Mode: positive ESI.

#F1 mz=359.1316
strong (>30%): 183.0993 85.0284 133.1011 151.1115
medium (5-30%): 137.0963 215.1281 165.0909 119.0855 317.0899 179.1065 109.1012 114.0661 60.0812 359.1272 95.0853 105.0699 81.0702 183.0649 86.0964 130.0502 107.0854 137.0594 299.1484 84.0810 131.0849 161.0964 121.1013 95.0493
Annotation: Mass differences fit C6H8O6 to 183.0993. By mass alone: 151.1115 C10H15O+, 137.0963 C9H13O+, 133.1011 C10H13+, 131.0849 C10H11+, 130.0502 C5H8NO3+, 121.1013 C9H13+, 119.0855 C9H11+, 114.0661 C4H8N3O+, 109.1012 C8H13+, 107.0854 C8H11+, 105.0699 C8H9+, 95.0853 C7H11+, 95.0493 C6H7O+, 86.0964 C5H12N+, 85.0284 C4H5O2+, 84.0810 C5H10N+, 81.0702 C6H9+, 60.0812 C3H10N+. Possible markers: 85.0284 (the acylcarnitine marker). No confident formula. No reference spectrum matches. Eluted at 177 s.

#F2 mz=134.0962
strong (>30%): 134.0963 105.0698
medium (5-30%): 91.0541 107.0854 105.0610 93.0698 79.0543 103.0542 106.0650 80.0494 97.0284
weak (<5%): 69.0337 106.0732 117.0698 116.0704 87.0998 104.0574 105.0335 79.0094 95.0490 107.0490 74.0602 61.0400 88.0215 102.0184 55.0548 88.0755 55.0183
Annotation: Likely formula C9H11N ([M+H]+, ion C9H12N+). Confidence 0.74. Eluted at 179 s.
Peak assignments: 134.0963 = C9H12N+ (precursor) | 117.0698 = C9H9+ (NH3 lost) | 107.0854 = C8H11+ (HCN lost) | 106.0650 = C7H8N+ (C2H4 lost) | 105.0698 = C8H9+ (CH3N lost) | 103.0542 = C8H7+ (CH5N lost) | 93.0698 = C7H9+ (C2H3N lost) | 91.0541 = C7H7+ (C2H5N lost) | 80.0494 = C5H6N+ (C4H6 lost) | 79.0543 = C6H7+ (C3H5N lost) | 55.0548 = C4H7+ (C5H5N lost)
Chance of each structure for C9H11N [M+H]+: 15% Tetrahydroisoquinoline, c1ccc2c(c1)CCNC2 | 7% nona-3,5,7-trienenitrile, CC=CC=CC=CCC#N | 78% something else

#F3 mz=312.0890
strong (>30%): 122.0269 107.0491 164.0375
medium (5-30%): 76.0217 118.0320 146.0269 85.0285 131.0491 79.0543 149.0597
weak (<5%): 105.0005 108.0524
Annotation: Ranked ion formulas (unconfirmed): C14H18NO5S+ 0.86. The first would be C14H17NO5S as [M+H]+. If C14H18NO5S+: fragments: 164.0375 C5H10NO3S+, 149.0597 C9H9O2+, 146.0269 C5H8NO2S+, 131.0491 C9H7O+, 122.0269 C3H8NO2S+, 118.0320 C4H8NOS+, 107.0491 C7H7O+, 85.0285 C4H5O2+, 79.0543 C6H7+, 76.0217 C2H6NS+. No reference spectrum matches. Eluted at 182 s.

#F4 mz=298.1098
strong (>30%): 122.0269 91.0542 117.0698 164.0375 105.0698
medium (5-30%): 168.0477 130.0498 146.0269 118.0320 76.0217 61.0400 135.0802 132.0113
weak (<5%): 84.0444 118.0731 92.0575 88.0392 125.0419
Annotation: Tentatively CC(=O)NC(CSC(CCO)c1ccccc1)C(=O)O or a related isomer (C14H19NO4S, [M+H]+). Likely class: Carboxylic acids and derivatives. Confidence 0.51. Eluted at 183 s.
Peak assignments: 168.0477 = C8H10NOS+ | 164.0375 = C5H10NO3S+ | 146.0269 = C5H8NO2S+ | 135.0802 = C9H11O+ | 132.0113 = C4H6NO2S+ | 130.0498 = C5H8NO3+ | 122.0269 = C3H8NO2S+ | 118.0320 = C4H8NOS+ | 117.0698 = C9H9+ | 105.0698 = C8H9+ | 91.0542 = C7H7+ | 76.0217 = C2H6NS+
Chance of each structure for C14H19NO4S [M+H]+: 39% CC(=O)NC(CSC(CCO)c1ccccc1)C(=O)O | 61% something else

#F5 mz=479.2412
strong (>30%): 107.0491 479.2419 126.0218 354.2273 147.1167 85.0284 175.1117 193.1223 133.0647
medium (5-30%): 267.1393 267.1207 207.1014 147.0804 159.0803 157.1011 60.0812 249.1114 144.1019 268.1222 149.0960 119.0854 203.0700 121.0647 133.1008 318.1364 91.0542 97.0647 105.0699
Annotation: By mass alone: 157.1011 C12H13+, 149.0960 C10H13O+, 147.1167 C11H15+, 144.1019 C7H14NO2+, 133.1008 C10H13+, 121.0647 C8H9O+, 119.0854 C9H11+, 107.0491 C7H7O+, 105.0699 C8H9+, 97.0647 C6H9O+, 91.0542 C7H7+, 85.0284 C4H5O2+, 60.0812 C3H10N+. Possible markers: 85.0284 (the acylcarnitine marker). No confident formula. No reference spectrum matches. Eluted at 188 s.

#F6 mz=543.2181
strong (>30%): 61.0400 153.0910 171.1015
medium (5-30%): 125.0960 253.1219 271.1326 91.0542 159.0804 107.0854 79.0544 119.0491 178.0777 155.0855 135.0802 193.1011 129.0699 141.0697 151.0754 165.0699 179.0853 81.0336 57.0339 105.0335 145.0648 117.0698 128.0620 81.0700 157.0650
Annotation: Ranked ion formulas (unconfirmed): C24H35N2O12+ 0.59. If C24H35N2O12+: main product ions: 271.1326 C17H19O3+, 253.1219 C17H17O2+, 193.1011 C15H13+, 179.0853 C14H11+, 171.1015 C9H15O3+, 165.0699 C13H9+, 159.0804 C11H11O+, 157.0650 C11H9O+, 155.0855 C12H11+, 153.0910 C9H13O2+, 151.0754 C9H11O2+, 145.0648 C10H9O+, 141.0697 C11H9+, 135.0802 C9H11O+, 129.0699 C10H9+, 125.0960 C8H13O+, 119.0491 C8H7O+, 117.0698 C9H9+, 107.0854 C8H11+, 105.0335 C7H5O+, 91.0542 C7H7+, 81.0700 C6H9+, 81.0336 C5H5O+, 79.0544 C6H7+, 57.0339 C3H5O+. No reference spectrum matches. Eluted at 196 s.

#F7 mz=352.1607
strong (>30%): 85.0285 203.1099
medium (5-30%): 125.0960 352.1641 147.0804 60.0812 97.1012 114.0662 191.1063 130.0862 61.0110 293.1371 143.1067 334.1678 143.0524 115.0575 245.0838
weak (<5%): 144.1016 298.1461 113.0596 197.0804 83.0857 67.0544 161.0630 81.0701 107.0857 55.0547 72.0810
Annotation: By mass alone: 143.1067 C8H15O2+, 130.0862 C6H12NO2+, 125.0960 C8H13O+, 114.0662 C4H8N3O+, 97.1012 C7H13+, 85.0285 C4H5O2+, 60.0812 C3H10N+. Possible markers: 85.0285 (the acylcarnitine marker). Ranked ion formulas (unconfirmed): C15H30NO4S2+ 0.08. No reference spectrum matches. Eluted at 196 s.

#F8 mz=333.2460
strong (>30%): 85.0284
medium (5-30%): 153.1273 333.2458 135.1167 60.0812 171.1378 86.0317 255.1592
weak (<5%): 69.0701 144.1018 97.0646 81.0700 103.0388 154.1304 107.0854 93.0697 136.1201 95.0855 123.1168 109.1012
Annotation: By mass alone: 171.1378 C10H19O2+, 85.0284 C4H5O2+, 60.0812 C3H10N+. Possible markers: 85.0284 (the acylcarnitine marker). No confident formula. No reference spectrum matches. Eluted at 205 s.

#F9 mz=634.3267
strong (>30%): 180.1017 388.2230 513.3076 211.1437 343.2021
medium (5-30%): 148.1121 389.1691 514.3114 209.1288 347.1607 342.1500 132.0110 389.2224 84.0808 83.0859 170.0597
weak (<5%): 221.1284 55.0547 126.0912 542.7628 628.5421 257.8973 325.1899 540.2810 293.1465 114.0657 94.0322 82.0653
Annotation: By mass alone: 148.1121 C10H14N+, 84.0808 C5H10N+, 83.0859 C6H11+. No confident formula. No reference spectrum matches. Eluted at 206 s.

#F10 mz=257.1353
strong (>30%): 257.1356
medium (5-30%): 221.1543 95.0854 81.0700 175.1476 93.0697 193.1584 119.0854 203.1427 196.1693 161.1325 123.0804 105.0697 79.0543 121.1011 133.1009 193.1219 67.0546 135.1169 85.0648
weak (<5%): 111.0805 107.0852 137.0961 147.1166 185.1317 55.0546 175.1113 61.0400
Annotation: By mass alone: 147.1166 C11H15+, 133.1009 C10H13+, 121.1011 C9H13+, 119.0854 C9H11+, 107.0852 C8H11+, 105.0697 C8H9+, 95.0854 C7H11+, 93.0697 C7H9+, 85.0648 C5H9O+, 81.0700 C6H9+, 79.0543 C6H7+, 67.0546 C5H7+, 55.0546 C4H7+. No confident formula. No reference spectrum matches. Eluted at 208 s.

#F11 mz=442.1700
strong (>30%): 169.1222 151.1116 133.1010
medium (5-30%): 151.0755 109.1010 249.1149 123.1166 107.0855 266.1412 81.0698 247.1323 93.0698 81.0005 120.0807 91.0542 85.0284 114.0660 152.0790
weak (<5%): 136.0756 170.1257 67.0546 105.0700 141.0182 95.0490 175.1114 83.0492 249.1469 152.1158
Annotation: Ion formula probably C18H29NNaO10+. Another ion of the same compound would help confirm this. Confidence 0.63. Eluted at 210 s.
Peak assignments: 247.1323 = C15H19O3+ | 169.1222 = C10H17O2+ | 151.1116 = C10H15O+ | 151.0755 = C9H11O2+ | 141.0182 = C6H5O4+ | 136.0756 = C8H10NO+ | 133.1010 = C10H13+ | 123.1166 = C9H15+ | 120.0807 = C8H10N+ | 109.1010 = C8H13+ | 107.0855 = C8H11+ | 105.0700 = C8H9+ | 95.0490 = C6H7O+ | 93.0698 = C7H9+ | 91.0542 = C7H7+ | 85.0284 = C4H5O2+ | 81.0698 = C6H9+ | 67.0546 = C5H7+

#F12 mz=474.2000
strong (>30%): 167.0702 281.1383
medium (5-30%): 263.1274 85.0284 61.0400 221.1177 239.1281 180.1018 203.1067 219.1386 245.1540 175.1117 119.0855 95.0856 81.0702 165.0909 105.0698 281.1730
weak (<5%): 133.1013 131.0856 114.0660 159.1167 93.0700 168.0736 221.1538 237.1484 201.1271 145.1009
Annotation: By mass alone: 119.0855 C9H11+, 105.0698 C8H9+, 95.0856 C7H11+, 85.0284 C4H5O2+, 81.0702 C6H9+. No confident formula. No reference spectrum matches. Eluted at 222 s.

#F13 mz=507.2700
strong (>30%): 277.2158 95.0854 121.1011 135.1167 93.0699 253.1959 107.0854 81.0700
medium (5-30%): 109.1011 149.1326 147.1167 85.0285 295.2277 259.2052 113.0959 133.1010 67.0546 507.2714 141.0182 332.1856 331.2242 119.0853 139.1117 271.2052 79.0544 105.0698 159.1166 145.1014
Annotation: By mass alone: 159.1166 C12H15+, 149.1326 C11H17+, 147.1167 C11H15+, 145.1014 C11H13+, 141.0182 C6H5O4+, 139.1117 C9H15O+, 135.1167 C10H15+, 133.1010 C10H13+, 121.1011 C9H13+, 119.0853 C9H11+, 113.0959 C7H13O+, 109.1011 C8H13+, 107.0854 C8H11+, 105.0698 C8H9+, 95.0854 C7H11+, 93.0699 C7H9+, 85.0285 C4H5O2+, 81.0700 C6H9+, 79.0544 C6H7+, 67.0546 C5H7+. Ranked ion formulas (unconfirmed): C26H39N2O8+ 0.43. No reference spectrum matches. Eluted at 223 s.

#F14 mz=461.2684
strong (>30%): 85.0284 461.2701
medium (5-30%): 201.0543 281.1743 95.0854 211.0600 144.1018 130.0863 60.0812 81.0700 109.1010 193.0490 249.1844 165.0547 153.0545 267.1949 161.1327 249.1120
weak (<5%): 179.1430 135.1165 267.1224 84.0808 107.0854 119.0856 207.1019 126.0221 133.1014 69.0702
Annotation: By mass alone: 161.1327 C12H17+, 153.0545 C8H9O3+, 144.1018 C7H14NO2+, 130.0863 C6H12NO2+, 109.1010 C8H13+, 95.0854 C7H11+, 85.0284 C4H5O2+, 81.0700 C6H9+, 60.0812 C3H10N+. Possible markers: 85.0284 (the acylcarnitine marker). Ranked ion formulas (unconfirmed): C22H41N2O6S+ 0.16. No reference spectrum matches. Eluted at 223 s.

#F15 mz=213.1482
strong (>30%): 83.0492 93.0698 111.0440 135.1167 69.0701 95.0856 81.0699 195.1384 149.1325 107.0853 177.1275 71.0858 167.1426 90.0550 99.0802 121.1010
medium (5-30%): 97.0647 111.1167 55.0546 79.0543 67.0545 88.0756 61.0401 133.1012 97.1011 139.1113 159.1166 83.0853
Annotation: Mass differences fit H2O to 195.1384, 2 H2O to 177.1275, CH2O2 to 167.1426, CH2O2 + H2O to 149.1325. By mass alone: 149.1325 C11H17+, 135.1167 C10H15+, 121.1010 C9H13+, 111.1167 C8H15+, 111.0440 C6H7O2+, 107.0853 C8H11+, 99.0802 C6H11O+, 97.1011 C7H13+, 97.0647 C6H9O+, 95.0856 C7H11+, 93.0698 C7H9+, 83.0853 C6H11+, 83.0492 C5H7O+, 81.0699 C6H9+, 79.0543 C6H7+, 71.0858 C5H11+, 69.0701 C5H9+, 67.0545 C5H7+, 55.0546 C4H7+. No confident formula. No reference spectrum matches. Eluted at 226 s.

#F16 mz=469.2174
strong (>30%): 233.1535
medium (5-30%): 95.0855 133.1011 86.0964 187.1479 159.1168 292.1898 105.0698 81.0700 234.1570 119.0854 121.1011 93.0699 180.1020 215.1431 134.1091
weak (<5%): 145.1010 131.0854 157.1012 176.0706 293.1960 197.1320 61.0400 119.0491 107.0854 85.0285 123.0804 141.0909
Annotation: Ranked ion formulas (unconfirmed): C22H33N2O9+ 0.65. If C22H33N2O9+: assigned ions: 292.1898 C17H26NO3+, 233.1535 C15H21O2+, 215.1431 C15H19O+, 187.1479 C14H19+, 180.1020 C10H14NO2+, 159.1168 C12H15+, 145.1010 C11H13+, 133.1011 C10H13+, 131.0854 C10H11+, 121.1011 C9H13+, 119.0854 C9H11+, 105.0698 C8H9+, 95.0855 C7H11+, 93.0699 C7H9+, 86.0964 C5H12N+, 81.0700 C6H9+. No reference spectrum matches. Eluted at 227 s.

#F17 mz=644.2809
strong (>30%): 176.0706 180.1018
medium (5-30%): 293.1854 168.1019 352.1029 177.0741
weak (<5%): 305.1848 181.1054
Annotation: Ranked ion formulas (unconfirmed): C32H42N3O11+ 0.12. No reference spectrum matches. Eluted at 227 s.

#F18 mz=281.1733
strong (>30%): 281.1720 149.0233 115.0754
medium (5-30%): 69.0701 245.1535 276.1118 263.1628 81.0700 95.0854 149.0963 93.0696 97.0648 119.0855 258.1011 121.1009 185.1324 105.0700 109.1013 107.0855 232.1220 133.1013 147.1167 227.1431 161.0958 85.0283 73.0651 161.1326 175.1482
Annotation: Mass differences fit H2O to 263.1628, 2 H2O to 245.1535. Ranked ion formulas (unconfirmed): C16H25O4+ 0.79. If C16H25O4+: peaks explained: 245.1535 C16H21O2+, 227.1431 C16H19O+, 185.1324 C14H17+, 175.1482 C13H19+, 161.1326 C12H17+, 161.0958 C11H13O+, 149.0963 C10H13O+, 149.0233 C8H5O3+, 147.1167 C11H15+, 133.1013 C10H13+, 121.1009 C9H13+, 119.0855 C9H11+, 115.0754 C6H11O2+, 109.1013 C8H13+, 107.0855 C8H11+, 105.0700 C8H9+, 97.0648 C6H9O+, 95.0854 C7H11+, 93.0696 C7H9+, 85.0283 C4H5O2+, 81.0700 C6H9+, 73.0651 C4H9O+, 69.0701 C5H9+. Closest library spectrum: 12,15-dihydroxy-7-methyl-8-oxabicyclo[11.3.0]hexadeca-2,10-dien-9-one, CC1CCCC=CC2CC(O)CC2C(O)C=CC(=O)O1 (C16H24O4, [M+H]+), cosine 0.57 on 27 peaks; too weak to name it. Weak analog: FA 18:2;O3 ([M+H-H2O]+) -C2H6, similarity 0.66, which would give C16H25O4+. Eluted at 228 s.

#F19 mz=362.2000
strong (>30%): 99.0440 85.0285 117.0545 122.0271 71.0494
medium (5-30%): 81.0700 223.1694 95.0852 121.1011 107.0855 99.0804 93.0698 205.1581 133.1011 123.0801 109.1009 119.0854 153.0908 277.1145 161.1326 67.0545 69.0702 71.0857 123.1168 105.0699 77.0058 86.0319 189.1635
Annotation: Likely formula C17H31NO5S ([M+H]+, ion C17H32NO5S+). Confidence 0.75. Eluted at 228 s.
Peak assignments: 223.1694 = C14H23O2+ | 205.1581 = C14H21O+ | 189.1635 = C14H21+ | 161.1326 = C12H17+ | 153.0908 = C9H13O2+ | 133.1011 = C10H13+ | 123.1168 = C9H15+ | 123.0801 = C8H11O+ | 122.0271 = C3H8NO2S+ | 121.1011 = C9H13+ | 119.0854 = C9H11+ | 117.0545 = C5H9O3+ | 109.1009 = C8H13+ | 107.0855 = C8H11+ | 105.0699 = C8H9+ | 99.0804 = C6H11O+ | 99.0440 = C5H7O2+ | 95.0852 = C7H11+ | 93.0698 = C7H9+ | 85.0285 = C4H5O2+ | 81.0700 = C6H9+ | 77.0058 = C2H5OS+ | 71.0857 = C5H11+ | 71.0494 = C4H7O+ | 69.0702 = C5H9+ | 67.0545 = C5H7+

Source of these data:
Organism or sample type: Homo sapiens
Instrument: Q Exactive
Preparation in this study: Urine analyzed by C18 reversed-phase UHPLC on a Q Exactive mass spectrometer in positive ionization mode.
Method: C18 RP-UHPLC positive mode, Q Exactive
Clinical group: healthy
Material: urine
Data set: SEED Grants - - Urine
MassIVE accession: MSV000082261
